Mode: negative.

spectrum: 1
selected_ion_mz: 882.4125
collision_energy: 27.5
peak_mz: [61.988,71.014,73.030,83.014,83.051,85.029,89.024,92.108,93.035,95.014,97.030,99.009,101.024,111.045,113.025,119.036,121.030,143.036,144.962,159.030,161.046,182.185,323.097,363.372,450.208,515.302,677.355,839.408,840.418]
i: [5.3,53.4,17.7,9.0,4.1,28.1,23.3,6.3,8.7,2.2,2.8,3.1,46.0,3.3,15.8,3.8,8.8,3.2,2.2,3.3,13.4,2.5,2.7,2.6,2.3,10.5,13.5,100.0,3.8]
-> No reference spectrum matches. Formula: undetermined. Losses from the precursor: HNCO to 839.408. Low-mass fragments fit 161.046 C6H9O5-, 113.025 C5H5O3-, 101.024 C4H5O3-, 93.035 C6H5O-, 89.024 C3H5O3-, 85.029 C4H5O2-, 83.014 C4H3O2-, 73.030 C3H5O2-, 71.014 C3H3O2-. Commonly read as 113.025 (hexuronic acid or hexose fragment), 89.024 (lactate), though other structures fit.

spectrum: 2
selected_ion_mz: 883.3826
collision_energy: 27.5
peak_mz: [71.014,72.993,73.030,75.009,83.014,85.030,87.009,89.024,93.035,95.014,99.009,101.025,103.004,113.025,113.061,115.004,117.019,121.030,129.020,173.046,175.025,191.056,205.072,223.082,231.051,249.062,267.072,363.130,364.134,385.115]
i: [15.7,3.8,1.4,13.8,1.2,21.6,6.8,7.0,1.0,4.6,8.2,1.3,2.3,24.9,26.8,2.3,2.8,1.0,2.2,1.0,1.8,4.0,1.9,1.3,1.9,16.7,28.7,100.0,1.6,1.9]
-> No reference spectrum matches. Formula: undetermined. Low-mass fragments fit 113.061 C6H9O2-, 113.025 C5H5O3-, 99.009 C4H3O3-, 89.024 C3H5O3-, 87.009 C3H3O3-, 85.030 C4H5O2-, 75.009 C2H3O3-, 71.014 C3H3O2-. Commonly read as 113.025 (hexuronic acid or hexose fragment), though other structures fit.

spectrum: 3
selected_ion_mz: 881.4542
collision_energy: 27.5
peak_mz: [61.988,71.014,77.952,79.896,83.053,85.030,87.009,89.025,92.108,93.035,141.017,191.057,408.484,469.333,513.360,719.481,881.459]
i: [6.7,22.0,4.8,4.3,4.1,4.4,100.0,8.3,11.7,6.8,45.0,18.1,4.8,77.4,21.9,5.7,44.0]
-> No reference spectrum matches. Formula: undetermined. Low-mass fragments fit 93.035 C6H5O-, 89.025 C3H5O3-, 87.009 C3H3O3-, 71.014 C3H3O2-.

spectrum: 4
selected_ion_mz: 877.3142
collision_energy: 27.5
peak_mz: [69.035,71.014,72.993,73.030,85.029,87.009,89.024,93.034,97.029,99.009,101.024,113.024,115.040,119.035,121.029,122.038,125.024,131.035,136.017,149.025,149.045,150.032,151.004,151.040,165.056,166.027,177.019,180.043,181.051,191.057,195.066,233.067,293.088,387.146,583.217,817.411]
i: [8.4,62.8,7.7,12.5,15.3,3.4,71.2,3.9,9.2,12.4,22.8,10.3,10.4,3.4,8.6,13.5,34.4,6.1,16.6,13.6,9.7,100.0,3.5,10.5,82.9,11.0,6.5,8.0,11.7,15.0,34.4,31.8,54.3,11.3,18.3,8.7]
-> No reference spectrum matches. Formula: undetermined. Low-mass fragments fit 149.045 C5H9O5-, 131.035 C5H7O4-, 125.024 C6H5O3-, 115.040 C5H7O3-, 113.024 C5H5O3-, 101.024 C4H5O3-, 99.009 C4H3O3-, 97.029 C5H5O2-, 89.024 C3H5O3-, 85.029 C4H5O2-, 73.030 C3H5O2-, 72.993 C2HO3-, 71.014 C3H3O2-, 69.035 C4H5O-. Commonly read as 89.024 (lactate), though other structures fit.

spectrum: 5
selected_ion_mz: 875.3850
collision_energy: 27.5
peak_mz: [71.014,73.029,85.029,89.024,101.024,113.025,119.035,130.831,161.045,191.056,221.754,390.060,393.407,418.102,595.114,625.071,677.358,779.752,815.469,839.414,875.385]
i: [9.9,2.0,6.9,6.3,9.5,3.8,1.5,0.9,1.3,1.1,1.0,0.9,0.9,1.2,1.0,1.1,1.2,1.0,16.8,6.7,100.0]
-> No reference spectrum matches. Formula: undetermined. Low-mass fragments fit 161.045 C6H9O5-, 119.035 C4H7O4-, 113.025 C5H5O3-, 101.024 C4H5O3-, 89.024 C3H5O3-, 85.029 C4H5O2-, 73.029 C3H5O2-, 71.014 C3H3O2-. Commonly read as 113.025 (hexuronic acid or hexose fragment), 89.024 (lactate), though other structures fit.

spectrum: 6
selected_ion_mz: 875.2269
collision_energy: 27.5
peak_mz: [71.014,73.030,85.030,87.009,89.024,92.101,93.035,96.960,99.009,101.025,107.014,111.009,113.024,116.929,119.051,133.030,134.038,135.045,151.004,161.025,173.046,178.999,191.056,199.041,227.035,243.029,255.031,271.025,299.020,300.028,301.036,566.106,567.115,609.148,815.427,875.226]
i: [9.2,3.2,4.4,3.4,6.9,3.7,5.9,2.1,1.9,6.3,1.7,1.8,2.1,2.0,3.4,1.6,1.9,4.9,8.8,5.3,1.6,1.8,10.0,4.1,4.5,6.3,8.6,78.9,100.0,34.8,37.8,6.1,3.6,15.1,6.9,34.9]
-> Ion C40H43O22-, likely [M-H]- of C40H44O22; structure open.
Annotated peaks: m/z 875.226 precursor | m/z 609.148 C27H29O16- | m/z 301.036 C15H9O7- | m/z 300.028 C15H8O7-• | m/z 227.035 C13H7O4- | m/z 199.041 C12H7O3- | m/z 191.056 C7H11O6- | m/z 161.025 C9H5O3- | m/z 135.045 C8H7O2- | m/z 101.025 C4H5O3- | m/z 93.035 C6H5O- | m/z 89.024 C3H5O3- | m/z 85.030 C4H5O2- | m/z 71.014 C3H3O2-
Structure candidates for C40H44O22 [M-H]-, most likely first: 6% CC1OC(OCC2OC(Oc3c(-c4ccc(O)c(O)c4)oc4cc(OC5OC(COC(=O)c6ccccc6)C(O)C(O)C5O)cc(O)c4c3=O)C(O)C(O)C2O)C(O)C(O)C1O | 4% CC1OC(OCC2OC(Oc3cc(O)c4c(=O)c(OC5OC(CO)C(O)C(O)C5O)c(-c5ccc(O)c(O)c5)oc4c3)C(O)C(O)C2OC(=O)c2ccccc2)C(O)C(O)C1O (in silico) | 3% Quercetin 3-(3'''-benzoylsophoroside)-7-rhamnoside, CC1OC(Oc2cc(O)c3c(=O)c(OC4OC(CO)C(O)C(O)C4OC4OC(CO)C(O)C(OC(=O)c5ccccc5)C4O)c(-c4ccc(O)c(O)c4)oc3c2)C(O)C(O)C1O | 87% other

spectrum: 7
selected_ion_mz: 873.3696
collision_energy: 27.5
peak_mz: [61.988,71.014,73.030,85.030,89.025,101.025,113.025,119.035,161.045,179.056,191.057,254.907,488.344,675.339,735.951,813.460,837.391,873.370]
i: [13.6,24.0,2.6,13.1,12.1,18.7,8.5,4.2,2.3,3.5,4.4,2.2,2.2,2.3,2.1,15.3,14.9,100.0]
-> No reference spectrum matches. Formula: undetermined. Low-mass fragments fit 119.035 C4H7O4-, 113.025 C5H5O3-, 101.025 C4H5O3-, 89.025 C3H5O3-, 85.030 C4H5O2-, 73.030 C3H5O2-, 71.014 C3H3O2-. Commonly read as 113.025 (hexuronic acid or hexose fragment), 89.025 (lactate), though other structures fit.

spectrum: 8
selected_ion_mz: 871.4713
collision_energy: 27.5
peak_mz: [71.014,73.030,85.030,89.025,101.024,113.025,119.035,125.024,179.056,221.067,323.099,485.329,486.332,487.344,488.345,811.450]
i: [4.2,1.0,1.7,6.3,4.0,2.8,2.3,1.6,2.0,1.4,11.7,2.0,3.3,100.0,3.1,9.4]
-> [M+CH3COO]- of C42H68O15; a weak lead is CC1(C)CCC2(C(=O)OC3OC(CO)C(O)C(O)C3OC3OC(CO)C(O)C(O)C3O)CCC3(C)C(=CCC4C5(C)CC(O)C(O)C(C)(CO)C5CCC43C)C2C1 or something close to it.
Annotated peaks: m/z 811.450 C42H67O15- (C2H4O2 lost) | m/z 487.344 C30H47O5- | m/z 323.099 C12H19O10- | m/z 101.024 C4H5O3- | m/z 89.025 C3H5O3- | m/z 71.014 C3H3O2-

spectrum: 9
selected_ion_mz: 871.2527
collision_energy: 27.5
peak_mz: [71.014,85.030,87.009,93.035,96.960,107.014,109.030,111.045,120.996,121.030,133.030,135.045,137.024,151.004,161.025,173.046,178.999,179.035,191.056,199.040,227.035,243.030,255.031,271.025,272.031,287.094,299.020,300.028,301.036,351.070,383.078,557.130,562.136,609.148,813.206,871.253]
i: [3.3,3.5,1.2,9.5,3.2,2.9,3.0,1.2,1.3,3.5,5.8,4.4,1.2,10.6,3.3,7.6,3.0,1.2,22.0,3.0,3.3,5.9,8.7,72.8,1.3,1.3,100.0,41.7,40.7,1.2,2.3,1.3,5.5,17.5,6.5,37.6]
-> Best ion formula, uncertain: C38H47O23-.
Annotated peaks: m/z 871.253 precursor | m/z 609.148 C27H29O16- | m/z 301.036 C15H9O7- | m/z 300.028 C15H8O7-• | m/z 243.030 C13H7O5- | m/z 191.056 C7H11O6- | m/z 173.046 C7H9O5- | m/z 135.045 C8H7O2- | m/z 133.030 C8H5O2- | m/z 93.035 C6H5O-

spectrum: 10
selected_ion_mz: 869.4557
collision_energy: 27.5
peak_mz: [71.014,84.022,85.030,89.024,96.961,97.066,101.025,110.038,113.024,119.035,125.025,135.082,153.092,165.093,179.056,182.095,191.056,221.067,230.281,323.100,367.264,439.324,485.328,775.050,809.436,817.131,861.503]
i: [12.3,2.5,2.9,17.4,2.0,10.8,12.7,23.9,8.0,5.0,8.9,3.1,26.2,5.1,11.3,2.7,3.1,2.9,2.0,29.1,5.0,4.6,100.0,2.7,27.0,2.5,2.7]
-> Best ion formula, uncertain: C44H69O17-.
Annotated peaks: m/z 809.436 C42H65O15- (C2H4O2 lost) | m/z 485.328 C30H45O5- | m/z 439.324 C29H43O3- | m/z 367.264 C25H35O2- | m/z 323.100 C12H19O10- | m/z 179.056 C6H11O6- | m/z 165.093 C10H13O2- | m/z 153.092 C9H13O2- | m/z 125.025 C6H5O3- | m/z 119.035 C4H7O4- | m/z 113.024 C5H5O3- | m/z 110.038 C6H6O2-• | m/z 101.025 C4H5O3- | m/z 97.066 C6H9O- | m/z 89.024 C3H5O3- | m/z 71.014 C3H3O2-

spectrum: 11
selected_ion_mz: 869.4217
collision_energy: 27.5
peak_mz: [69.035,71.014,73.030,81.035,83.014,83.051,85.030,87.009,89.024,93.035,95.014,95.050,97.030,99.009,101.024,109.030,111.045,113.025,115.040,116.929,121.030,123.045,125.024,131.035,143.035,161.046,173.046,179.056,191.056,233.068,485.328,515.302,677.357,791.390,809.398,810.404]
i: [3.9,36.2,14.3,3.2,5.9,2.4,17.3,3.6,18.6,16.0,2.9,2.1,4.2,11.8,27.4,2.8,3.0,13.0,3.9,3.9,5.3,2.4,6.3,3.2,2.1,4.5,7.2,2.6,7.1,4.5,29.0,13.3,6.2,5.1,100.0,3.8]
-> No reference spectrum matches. Formula: undetermined. Low-mass fragments fit 173.046 C7H9O5-, 125.024 C6H5O3-, 113.025 C5H5O3-, 101.024 C4H5O3-, 99.009 C4H3O3-, 93.035 C6H5O-, 89.024 C3H5O3-, 85.030 C4H5O2-, 83.014 C4H3O2-, 73.030 C3H5O2-, 71.014 C3H3O2-. Commonly read as 93.035 (phenolate), 89.024 (lactate), though other structures fit.

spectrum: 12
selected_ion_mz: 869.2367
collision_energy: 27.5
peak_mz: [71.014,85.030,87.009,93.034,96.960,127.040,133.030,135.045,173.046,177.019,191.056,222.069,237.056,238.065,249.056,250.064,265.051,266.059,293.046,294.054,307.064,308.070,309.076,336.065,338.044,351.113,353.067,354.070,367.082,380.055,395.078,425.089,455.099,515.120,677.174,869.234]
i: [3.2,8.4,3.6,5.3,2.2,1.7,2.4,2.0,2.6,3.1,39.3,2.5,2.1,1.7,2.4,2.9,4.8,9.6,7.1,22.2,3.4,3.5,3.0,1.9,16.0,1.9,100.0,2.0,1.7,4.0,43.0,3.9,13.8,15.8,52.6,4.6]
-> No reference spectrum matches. Formula: undetermined. Low-mass fragments fit 93.034 C6H5O-, 85.030 C4H5O2-.

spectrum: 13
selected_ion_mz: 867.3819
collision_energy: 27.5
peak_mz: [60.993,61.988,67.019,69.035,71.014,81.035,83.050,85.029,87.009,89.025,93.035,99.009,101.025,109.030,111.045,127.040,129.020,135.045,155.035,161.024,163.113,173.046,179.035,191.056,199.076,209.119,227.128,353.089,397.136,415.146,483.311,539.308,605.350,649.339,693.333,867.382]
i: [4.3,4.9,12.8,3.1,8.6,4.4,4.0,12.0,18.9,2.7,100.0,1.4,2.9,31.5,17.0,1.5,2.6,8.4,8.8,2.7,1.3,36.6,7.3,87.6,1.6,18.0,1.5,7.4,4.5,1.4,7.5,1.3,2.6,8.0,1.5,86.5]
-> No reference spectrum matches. Formula: undetermined. Low-mass fragments fit 173.046 C7H9O5-, 155.035 C7H7O4-, 111.045 C6H7O2-, 109.030 C6H5O2-, 93.035 C6H5O-, 87.009 C3H3O3-, 85.029 C4H5O2-, 71.014 C3H3O2-, 67.019 C4H3O-. Commonly read as 93.035 (phenolate), though other structures fit.

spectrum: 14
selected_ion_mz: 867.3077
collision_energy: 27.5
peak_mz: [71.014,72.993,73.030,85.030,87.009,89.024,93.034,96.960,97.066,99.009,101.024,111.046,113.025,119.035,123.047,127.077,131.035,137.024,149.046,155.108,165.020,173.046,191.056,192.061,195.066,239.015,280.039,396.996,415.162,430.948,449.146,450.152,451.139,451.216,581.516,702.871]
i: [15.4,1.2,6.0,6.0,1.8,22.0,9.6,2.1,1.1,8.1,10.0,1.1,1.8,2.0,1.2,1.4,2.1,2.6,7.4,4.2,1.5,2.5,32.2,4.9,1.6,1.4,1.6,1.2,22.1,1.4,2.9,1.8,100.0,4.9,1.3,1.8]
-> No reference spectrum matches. Formula: undetermined. Low-mass fragments fit 149.046 C5H9O5-, 101.024 C4H5O3-, 99.009 C4H3O3-, 93.034 C6H5O-, 89.024 C3H5O3-, 85.030 C4H5O2-, 73.030 C3H5O2-, 71.014 C3H3O2-. Commonly read as 89.024 (lactate), though other structures fit.

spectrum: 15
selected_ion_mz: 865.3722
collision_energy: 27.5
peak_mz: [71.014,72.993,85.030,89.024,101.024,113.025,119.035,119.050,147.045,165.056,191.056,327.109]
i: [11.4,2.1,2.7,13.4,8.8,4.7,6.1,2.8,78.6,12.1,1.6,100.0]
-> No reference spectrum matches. Formula: undetermined. Low-mass fragments fit 119.035 C4H7O4-, 101.024 C4H5O3-, 89.024 C3H5O3-, 71.014 C3H3O2-.

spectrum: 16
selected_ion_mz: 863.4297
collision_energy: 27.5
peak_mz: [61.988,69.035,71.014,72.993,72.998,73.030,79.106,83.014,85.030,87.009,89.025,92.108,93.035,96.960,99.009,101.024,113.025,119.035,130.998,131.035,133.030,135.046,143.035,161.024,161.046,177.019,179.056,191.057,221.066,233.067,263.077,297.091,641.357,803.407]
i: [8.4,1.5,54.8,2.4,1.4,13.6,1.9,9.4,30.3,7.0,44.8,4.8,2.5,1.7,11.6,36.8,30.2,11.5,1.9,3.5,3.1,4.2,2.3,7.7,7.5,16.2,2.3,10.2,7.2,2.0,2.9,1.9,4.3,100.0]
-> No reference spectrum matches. Formula: undetermined. Low-mass fragments fit 119.035 C4H7O4-, 113.025 C5H5O3-, 101.024 C4H5O3-, 99.009 C4H3O3-, 89.025 C3H5O3-, 87.009 C3H3O3-, 85.030 C4H5O2-, 83.014 C4H3O2-, 73.030 C3H5O2-, 71.014 C3H3O2-. Commonly read as 113.025 (hexuronic acid or hexose fragment), 89.025 (lactate), though other structures fit.

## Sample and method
Source given for the study: Crataegus pinnatifida
Mass spectrometer: Q Exactive
Dataset: Reference metabolome of Crataegus pinnatifida, several tissues, redundant spectra removed
